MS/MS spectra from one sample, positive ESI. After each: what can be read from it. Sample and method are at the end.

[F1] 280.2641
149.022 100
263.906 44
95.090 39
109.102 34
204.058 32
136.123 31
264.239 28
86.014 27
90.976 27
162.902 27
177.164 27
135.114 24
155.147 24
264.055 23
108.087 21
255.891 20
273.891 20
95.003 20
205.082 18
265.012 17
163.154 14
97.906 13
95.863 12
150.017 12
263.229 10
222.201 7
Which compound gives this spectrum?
Tentative composition C18H34NO+. A better scan would help confirm this. Some main peaks are unassigned, so the spectrum may be mixed. Observed at 7.0 min.

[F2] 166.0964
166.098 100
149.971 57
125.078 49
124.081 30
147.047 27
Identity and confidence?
Tentative composition C8H12N3O+. A better scan would help confirm this. Observed at 7.0 min.

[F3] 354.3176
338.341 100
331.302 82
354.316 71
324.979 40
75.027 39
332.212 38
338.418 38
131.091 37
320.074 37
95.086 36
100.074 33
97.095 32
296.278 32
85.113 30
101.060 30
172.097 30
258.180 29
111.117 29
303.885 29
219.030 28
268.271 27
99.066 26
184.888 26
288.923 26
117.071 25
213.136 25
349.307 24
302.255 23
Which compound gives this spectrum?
By mass alone: 117.071 C9H9+, 111.117 C8H15+, 95.086 C7H11+. No confident formula. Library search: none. Observed at 7.3 min.

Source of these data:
Source: Homo sapiens
Instrument: maXis
Run details: method: C18 positive ESI, maXis Q-TOF
Project: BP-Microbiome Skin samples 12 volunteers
